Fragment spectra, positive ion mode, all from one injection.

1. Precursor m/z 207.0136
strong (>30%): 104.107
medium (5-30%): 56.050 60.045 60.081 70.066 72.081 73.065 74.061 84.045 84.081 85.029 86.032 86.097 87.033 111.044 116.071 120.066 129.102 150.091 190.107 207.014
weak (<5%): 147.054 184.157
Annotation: Ion formula C5H9KN2NaO3+; adduct and structure open. Another ion of the same compound would help confirm this. Eluted at 1.4 min.

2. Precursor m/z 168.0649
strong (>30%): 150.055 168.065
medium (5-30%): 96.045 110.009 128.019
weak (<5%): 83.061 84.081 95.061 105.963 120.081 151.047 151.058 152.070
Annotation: Tentative composition C8H10NO3+. Eluted at 1.4 min.
Fragment ions: m/z 168.065 precursor | m/z 150.055 C8H8NO2+ loss of H2O | m/z 96.045 C5H6NO+ loss of C3H4O2 | m/z 84.081 C5H10N+ loss of C3O3

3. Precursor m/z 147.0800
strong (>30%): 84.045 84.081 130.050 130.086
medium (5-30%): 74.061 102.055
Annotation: Fragments with one fitting formula: 84.081 C5H10N+. Eluted at 1.4 min.

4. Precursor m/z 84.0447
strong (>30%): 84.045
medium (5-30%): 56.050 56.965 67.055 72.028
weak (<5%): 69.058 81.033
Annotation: Neutral losses: CO to 56.050. Eluted at 1.4 min.

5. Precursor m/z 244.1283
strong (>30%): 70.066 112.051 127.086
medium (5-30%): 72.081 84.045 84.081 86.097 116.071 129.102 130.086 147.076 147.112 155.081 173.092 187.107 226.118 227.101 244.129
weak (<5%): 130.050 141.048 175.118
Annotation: Likely Pro-Gln, NC(=O)CCC(NC(=O)C1CCCN1)C(=O)O or a close isomer (C10H17N3O4, [M+H]+). Likely class: Carboxylic acids and derivatives. Eluted at 1.4 min.
Fragment ions: m/z 244.129 precursor | m/z 226.118 C10H16N3O3+ loss of H2O | m/z 187.107 C8H15N2O3+ loss of C2H3NO | m/z 173.092 C7H13N2O3+ loss of C3H5NO | m/z 155.081 C7H11N2O2+ loss of C3H7NO2 | m/z 147.112 C6H15N2O2+ loss of C4H3NO2 | m/z 147.076 C5H11N2O3+ loss of C5H7NO | m/z 130.086 C6H12NO2+ | m/z 130.050 C5H8NO3+ | m/z 129.102 C6H13N2O+ | m/z 127.086 C6H11N2O+ | m/z 116.071 C5H10NO2+ | m/z 112.051 C4H6N3O+ | m/z 86.097 C5H12N+ | m/z 84.081 C5H10N+ | m/z 84.045 C4H6NO+ | m/z 72.081 C4H10N+ | m/z 70.066 C4H8N+
Possible structures for C10H17N3O4 [M+H]+ (probability): 0.84 Pro-Gln, NC(=O)CCC(NC(=O)C1CCCN1)C(=O)O | 0.16 none of these

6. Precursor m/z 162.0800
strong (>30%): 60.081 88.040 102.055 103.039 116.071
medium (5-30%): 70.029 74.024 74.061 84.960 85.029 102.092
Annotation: Unknown. Eluted at 1.4 min.

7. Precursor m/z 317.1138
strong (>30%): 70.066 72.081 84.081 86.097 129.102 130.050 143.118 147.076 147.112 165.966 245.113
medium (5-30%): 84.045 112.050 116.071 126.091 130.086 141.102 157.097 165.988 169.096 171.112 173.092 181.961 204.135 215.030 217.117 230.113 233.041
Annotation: Fragments with one fitting formula: 147.112 C6H15N2O2+, 147.076 C5H11N2O3+, 130.050 C5H8NO3+, 129.102 C6H13N2O+, 126.091 C7H12NO+, 116.071 C5H10NO2+, 112.050 C4H6N3O+, 86.097 C5H12N+, 84.081 C5H10N+, 84.045 C4H6NO+, 72.081 C4H10N+, 70.066 C4H8N+. Eluted at 1.3 min.

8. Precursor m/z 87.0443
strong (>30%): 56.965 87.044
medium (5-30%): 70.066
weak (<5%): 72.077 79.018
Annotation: No annotation. Eluted at 1.4 min.

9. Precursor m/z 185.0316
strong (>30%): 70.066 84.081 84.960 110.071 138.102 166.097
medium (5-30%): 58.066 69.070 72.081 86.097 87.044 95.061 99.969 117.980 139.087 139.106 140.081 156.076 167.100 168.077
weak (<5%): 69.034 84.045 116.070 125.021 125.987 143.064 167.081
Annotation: Tentative composition C5H10KN2O3+. Another ion of the same compound would help confirm this. Some main peaks are unassigned, so the spectrum may be mixed. Eluted at 1.4 min.

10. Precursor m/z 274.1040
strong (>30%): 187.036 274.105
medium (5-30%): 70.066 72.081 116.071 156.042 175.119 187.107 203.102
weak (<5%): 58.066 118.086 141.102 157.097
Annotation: Tentative composition C13H17NNaO4+. Eluted at 1.4 min.
Fragment ions: m/z 274.105 precursor | m/z 187.036 C9H8NaO3+ loss of C4H9NO | m/z 156.042 C8H7NNaO+ | m/z 118.086 C5H12NO2+ | m/z 116.071 C5H10NO2+ | m/z 72.081 C4H10N+ | m/z 70.066 C4H8N+ | m/z 58.066 C3H8N+

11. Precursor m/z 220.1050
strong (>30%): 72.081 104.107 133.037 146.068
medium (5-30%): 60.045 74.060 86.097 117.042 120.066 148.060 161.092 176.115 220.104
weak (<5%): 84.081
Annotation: Tentative composition C9H15N3NaO2+. Eluted at 1.4 min.
Fragment ions: m/z 220.104 precursor | m/z 176.115 C8H15N3Na+ loss of CO2 | m/z 146.068 C6H9N3Na+ loss of C3H6O2 | m/z 133.037 C5H6N2NaO+ loss of C4H9NO | m/z 117.042 C5H6N2Na+ | m/z 104.107 C5H14NO+ | m/z 86.097 C5H12N+ | m/z 84.081 C5H10N+ | m/z 74.060 C3H8NO+ | m/z 72.081 C4H10N+ | m/z 60.045 C2H6NO+

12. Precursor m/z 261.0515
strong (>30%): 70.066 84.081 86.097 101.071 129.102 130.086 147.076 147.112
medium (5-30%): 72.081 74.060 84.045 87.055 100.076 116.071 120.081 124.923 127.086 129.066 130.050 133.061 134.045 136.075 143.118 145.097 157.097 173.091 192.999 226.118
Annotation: Fragments with one fitting formula: 173.091 C7H13N2O3+. Eluted at 1.3 min.

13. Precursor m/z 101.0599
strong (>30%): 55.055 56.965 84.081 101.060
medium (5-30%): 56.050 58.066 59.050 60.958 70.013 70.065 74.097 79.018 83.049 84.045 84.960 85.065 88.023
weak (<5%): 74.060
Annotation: Neutral losses: H2O to 83.049, C2H2O to 59.050, CH2O2 to 55.055. Fragments with one fitting formula: 85.065 C5H9O+, 83.049 C5H7O+, 59.050 C3H7O+, 56.050 C3H6N+. Eluted at 1.3 min.

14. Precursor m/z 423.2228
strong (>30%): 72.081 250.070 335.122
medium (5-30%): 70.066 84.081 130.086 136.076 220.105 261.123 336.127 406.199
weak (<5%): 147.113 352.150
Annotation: Ion C20H31N4O6+, likely [M+H]+ of C20H30N4O6; structure open. Likely class: Carboxylic acids and derivatives. Eluted at 1.4 min.
Fragment ions: m/z 406.199 C20H28N3O6+ loss of NH3 | m/z 352.150 C16H22N3O6+ loss of C4H9N | m/z 335.122 C16H19N2O6+ loss of C4H12N2 | m/z 261.123 C14H17N2O3+ | m/z 250.070 C12H12NO5+ | m/z 147.113 C6H15N2O2+ | m/z 136.076 C8H10NO+ | m/z 130.086 C6H12NO2+ | m/z 84.081 C5H10N+ | m/z 72.081 C4H10N+ | m/z 70.066 C4H8N+
Possible structures for C20H30N4O6 [M+H]+ (probability): 0.13 TMC-52A, NCCCCNCCCNC(=O)C(Cc1ccc(O)cc1)NC(=O)C1OC1C(=O)O | 0.11 NCCCCN(CCCN)C(=O)C(Cc1ccc(O)cc1)NC(=O)C1OC1C(=O)O | 0.08 TMC-52B, NCCCNCCCCNC(=O)C(Cc1ccc(O)cc1)NC(=O)C1OC1C(=O)O | 0.68 none of these

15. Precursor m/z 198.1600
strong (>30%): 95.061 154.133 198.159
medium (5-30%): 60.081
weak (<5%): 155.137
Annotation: Candidate ion formulas, none certain: C10H20N3O+ 0.50. If C10H20N3O+: fragments: 154.133 C8H16N3+, 95.061 C5H7N2+, 60.081 C3H10N+. Eluted at 1.4 min.

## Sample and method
Organisms in the study include: Bacteria, Fungi
Instrument: Q Exactive Plus
Study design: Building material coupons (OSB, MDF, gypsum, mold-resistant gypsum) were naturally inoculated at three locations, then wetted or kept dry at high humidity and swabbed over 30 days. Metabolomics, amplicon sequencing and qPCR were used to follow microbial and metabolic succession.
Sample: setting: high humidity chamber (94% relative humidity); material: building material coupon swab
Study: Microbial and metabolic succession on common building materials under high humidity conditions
Tags: metabolomics, built environment
